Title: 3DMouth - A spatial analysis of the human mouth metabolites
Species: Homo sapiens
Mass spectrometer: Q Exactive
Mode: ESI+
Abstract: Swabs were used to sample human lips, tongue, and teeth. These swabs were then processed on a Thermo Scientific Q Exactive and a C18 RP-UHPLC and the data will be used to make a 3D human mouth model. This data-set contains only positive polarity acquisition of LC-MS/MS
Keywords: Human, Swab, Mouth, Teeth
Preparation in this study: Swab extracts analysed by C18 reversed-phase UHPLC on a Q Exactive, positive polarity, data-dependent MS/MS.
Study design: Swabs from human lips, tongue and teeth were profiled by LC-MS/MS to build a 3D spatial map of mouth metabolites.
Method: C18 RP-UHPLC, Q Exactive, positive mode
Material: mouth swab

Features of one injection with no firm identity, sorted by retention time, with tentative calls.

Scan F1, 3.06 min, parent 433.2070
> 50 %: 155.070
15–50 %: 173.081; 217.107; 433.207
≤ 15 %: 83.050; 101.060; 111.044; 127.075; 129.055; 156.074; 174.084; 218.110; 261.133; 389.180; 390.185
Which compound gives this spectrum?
[M+H]+ of C20H32O10; best candidate, uncertain: 1,4,7,14,17,20-hexaoxacyclohexacosane-8,13,21,26-tetrone, O=C1CCCCC(=O)OCCOCCOC(=O)CCCCC(=O)OCCOCCO1. Class: Carboxylic acids and derivatives.
Chance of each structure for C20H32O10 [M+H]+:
  1,4,7,14,17,20-hexaoxacyclohexacosane-8,13,21,26-tetrone, O=C1CCCCC(=O)OCCOCCOC(=O)CCCCC(=O)OCCOCCO1: 67%
  other: 33%
Peaks:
  m/z 83.050 C5H7O+
  m/z 111.044 C6H7O2+
  m/z 129.055 C6H9O3+
  m/z 155.070 C8H11O3+
  m/z 173.081 C8H13O4+
  m/z 217.107 C10H17O5+
  m/z 389.180 C18H29O9+
  m/z 433.207 C20H33O10+ precursor

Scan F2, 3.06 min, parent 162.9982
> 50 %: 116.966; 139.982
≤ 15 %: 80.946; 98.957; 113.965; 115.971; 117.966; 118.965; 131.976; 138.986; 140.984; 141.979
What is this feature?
Reads as inorganic or metal-containing ion.

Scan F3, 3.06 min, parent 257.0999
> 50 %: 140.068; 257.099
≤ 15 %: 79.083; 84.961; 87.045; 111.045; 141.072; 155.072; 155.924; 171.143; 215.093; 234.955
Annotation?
Composition C10H18NaO6+; not identified further. This ion alone may not settle the call.

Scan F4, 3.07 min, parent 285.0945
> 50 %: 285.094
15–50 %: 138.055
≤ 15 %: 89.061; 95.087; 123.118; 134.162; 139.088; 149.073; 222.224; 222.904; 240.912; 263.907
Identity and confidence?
Tentative composition C11H18NaO7+. This ion alone may not settle the call.

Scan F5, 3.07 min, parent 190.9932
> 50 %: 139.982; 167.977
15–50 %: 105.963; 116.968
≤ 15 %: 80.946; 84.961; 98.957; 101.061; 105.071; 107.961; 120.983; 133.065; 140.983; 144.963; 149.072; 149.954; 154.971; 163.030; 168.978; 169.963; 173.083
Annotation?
Reads as inorganic or metal-containing ion.

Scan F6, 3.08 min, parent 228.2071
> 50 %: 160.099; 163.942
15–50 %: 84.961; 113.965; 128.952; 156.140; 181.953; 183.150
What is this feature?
Tentative composition C12H26N3O+. This scan alone may not settle the call.

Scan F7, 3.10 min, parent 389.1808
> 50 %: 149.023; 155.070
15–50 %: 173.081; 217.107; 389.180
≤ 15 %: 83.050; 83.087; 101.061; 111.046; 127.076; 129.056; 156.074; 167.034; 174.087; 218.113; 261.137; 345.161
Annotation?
[M+H]+ of C18H28O9; best candidate, uncertain: 1,4,7,14,17-pentaoxacyclotricosane-8,13,18,23-tetrone, O=C1CCCCC(=O)OCCOC(=O)CCCCC(=O)OCCOCCO1.
Chance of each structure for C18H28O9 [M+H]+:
  1,4,7,14,17-pentaoxacyclotricosane-8,13,18,23-tetrone, O=C1CCCCC(=O)OCCOC(=O)CCCCC(=O)OCCOCCO1: 65%
  other: 35%
Peaks:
  m/z 83.050 C5H7O+
  m/z 111.046 C6H7O2+
  m/z 127.076 C7H11O2+
  m/z 129.056 C6H9O3+
  m/z 149.023 C8H5O3+
  m/z 155.070 C8H11O3+
  m/z 167.034 C8H7O4+
  m/z 173.081 C8H13O4+
  m/z 217.107 C10H17O5+
  m/z 261.137 C12H21O6+
  m/z 389.180 C18H29O9+ precursor

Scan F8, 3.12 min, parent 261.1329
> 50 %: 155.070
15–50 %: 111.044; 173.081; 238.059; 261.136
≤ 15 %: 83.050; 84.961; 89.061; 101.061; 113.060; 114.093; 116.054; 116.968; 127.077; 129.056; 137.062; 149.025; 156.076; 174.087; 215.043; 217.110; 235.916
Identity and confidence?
Probably not a sample metabolite as such: magnesium adduct ion, MgC12H19N3O2+.

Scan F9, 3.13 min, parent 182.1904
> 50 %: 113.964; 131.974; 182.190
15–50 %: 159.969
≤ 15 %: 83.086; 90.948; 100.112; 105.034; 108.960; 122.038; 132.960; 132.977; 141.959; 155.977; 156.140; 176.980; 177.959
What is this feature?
Composition C12H24N+; not identified further. Much of the strong signal is not assigned to this ion.

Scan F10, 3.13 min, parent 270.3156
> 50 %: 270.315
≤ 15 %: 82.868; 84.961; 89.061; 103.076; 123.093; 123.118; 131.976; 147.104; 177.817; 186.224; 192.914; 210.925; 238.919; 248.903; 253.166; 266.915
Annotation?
Tentative composition C18H40N+. This scan alone may not settle the call.

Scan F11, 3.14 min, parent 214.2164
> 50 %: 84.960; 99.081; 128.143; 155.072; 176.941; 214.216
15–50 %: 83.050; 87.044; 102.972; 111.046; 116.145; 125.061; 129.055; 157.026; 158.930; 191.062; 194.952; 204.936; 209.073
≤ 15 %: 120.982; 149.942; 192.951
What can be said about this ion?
Ion C13H28NO+, likely [M+H]+ of C13H27NO; structure open. Much of the strong signal is not assigned to this ion.

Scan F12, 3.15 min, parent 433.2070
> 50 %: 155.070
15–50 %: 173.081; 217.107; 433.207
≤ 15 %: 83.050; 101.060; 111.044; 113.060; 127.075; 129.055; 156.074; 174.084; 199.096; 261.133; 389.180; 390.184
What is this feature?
[M+H]+ of C20H32O10; best candidate, uncertain: 1,4,7,14,17,20-hexaoxacyclohexacosane-8,13,21,26-tetrone, O=C1CCCCC(=O)OCCOCCOC(=O)CCCCC(=O)OCCOCCO1. Class: Carboxylic acids and derivatives.
Chance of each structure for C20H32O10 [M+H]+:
  1,4,7,14,17,20-hexaoxacyclohexacosane-8,13,21,26-tetrone, O=C1CCCCC(=O)OCCOCCOC(=O)CCCCC(=O)OCCOCCO1: 67%
  other: 33%
Peaks:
  m/z 83.050 C5H7O+
  m/z 111.044 C6H7O2+
  m/z 127.075 C7H11O2+
  m/z 129.055 C6H9O3+
  m/z 155.070 C8H11O3+
  m/z 173.081 C8H13O4+
  m/z 217.107 C10H17O5+
  m/z 389.180 C18H29O9+
  m/z 433.207 C20H33O10+ precursor

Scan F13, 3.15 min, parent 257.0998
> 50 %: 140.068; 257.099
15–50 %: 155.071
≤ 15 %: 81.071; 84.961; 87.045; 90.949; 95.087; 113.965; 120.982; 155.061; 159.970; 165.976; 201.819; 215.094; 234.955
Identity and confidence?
Composition C10H18NaO6+; not identified further. This ion alone may not settle the call.

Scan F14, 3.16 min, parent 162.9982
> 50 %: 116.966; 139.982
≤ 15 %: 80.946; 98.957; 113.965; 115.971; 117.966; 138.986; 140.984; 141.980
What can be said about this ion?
Reads as inorganic or metal-containing ion.

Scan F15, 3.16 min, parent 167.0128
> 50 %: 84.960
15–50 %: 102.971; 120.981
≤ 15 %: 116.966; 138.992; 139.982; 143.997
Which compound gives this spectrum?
Reads as inorganic or metal-containing ion.

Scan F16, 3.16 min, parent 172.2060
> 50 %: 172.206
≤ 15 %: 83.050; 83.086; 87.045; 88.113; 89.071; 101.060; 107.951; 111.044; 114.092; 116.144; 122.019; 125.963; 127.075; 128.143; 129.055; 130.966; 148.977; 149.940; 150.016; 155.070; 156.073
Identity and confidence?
Tentative composition C11H26N+. The call may need more than this one scan.

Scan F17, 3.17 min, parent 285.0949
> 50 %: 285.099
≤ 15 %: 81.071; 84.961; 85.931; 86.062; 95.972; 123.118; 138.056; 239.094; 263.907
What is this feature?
Tentative composition C11H18NaO7+. This ion alone may not settle the call.

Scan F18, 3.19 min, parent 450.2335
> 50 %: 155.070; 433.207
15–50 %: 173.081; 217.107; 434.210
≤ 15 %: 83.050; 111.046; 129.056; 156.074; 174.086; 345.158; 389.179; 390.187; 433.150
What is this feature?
Likely 1,4,7,14,17,20-hexaoxacyclohexacosane-8,13,21,26-tetrone, O=C1CCCCC(=O)OCCOCCOC(=O)CCCCC(=O)OCCOCCO1 (C20H32O10, [M+NH4]+). Class: Carboxylic acids and derivatives.
Chance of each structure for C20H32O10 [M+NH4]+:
  1,4,7,14,17,20-hexaoxacyclohexacosane-8,13,21,26-tetrone, O=C1CCCCC(=O)OCCOCCOC(=O)CCCCC(=O)OCCOCCO1: 74%
  other: 26%
Peaks:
  m/z 111.046 C6H7O2+
  m/z 129.056 C6H9O3+
  m/z 155.070 C8H11O3+
  m/z 173.081 C8H13O4+
  m/z 217.107 C10H17O5+
  m/z 389.179 C18H29O9+
  m/z 433.207 C20H33O10+

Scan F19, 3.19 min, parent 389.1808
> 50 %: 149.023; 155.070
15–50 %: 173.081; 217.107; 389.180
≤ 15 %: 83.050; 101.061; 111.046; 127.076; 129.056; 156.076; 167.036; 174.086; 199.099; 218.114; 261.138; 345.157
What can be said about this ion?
[M+H]+ of C18H28O9; best candidate, uncertain: 1,4,7,14,17-pentaoxacyclotricosane-8,13,18,23-tetrone, O=C1CCCCC(=O)OCCOC(=O)CCCCC(=O)OCCOCCO1.
Chance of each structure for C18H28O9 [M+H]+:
  1,4,7,14,17-pentaoxacyclotricosane-8,13,18,23-tetrone, O=C1CCCCC(=O)OCCOC(=O)CCCCC(=O)OCCOCCO1: 65%
  other: 35%
Peaks:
  m/z 83.050 C5H7O+
  m/z 111.046 C6H7O2+
  m/z 127.076 C7H11O2+
  m/z 129.056 C6H9O3+
  m/z 149.023 C8H5O3+
  m/z 155.070 C8H11O3+
  m/z 167.036 C8H7O4+
  m/z 173.081 C8H13O4+
  m/z 217.107 C10H17O5+
  m/z 345.157 C16H25O8+
  m/z 389.180 C18H29O9+ precursor

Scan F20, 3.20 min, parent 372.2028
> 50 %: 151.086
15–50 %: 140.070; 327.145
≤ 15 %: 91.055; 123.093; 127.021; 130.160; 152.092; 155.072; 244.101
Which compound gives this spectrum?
Precursor loses C2H7N to 327.145.

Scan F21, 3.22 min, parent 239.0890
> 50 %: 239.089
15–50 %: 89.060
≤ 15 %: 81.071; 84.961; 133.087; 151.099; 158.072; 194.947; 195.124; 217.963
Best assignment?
Composition C10H16NaO5+; not identified further. This ion alone may not settle the call.

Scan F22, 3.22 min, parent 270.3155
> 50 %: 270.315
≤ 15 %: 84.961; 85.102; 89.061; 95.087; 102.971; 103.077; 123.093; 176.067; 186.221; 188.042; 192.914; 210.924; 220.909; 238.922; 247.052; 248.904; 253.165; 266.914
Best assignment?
Tentative composition C18H40N+. This scan alone may not settle the call.
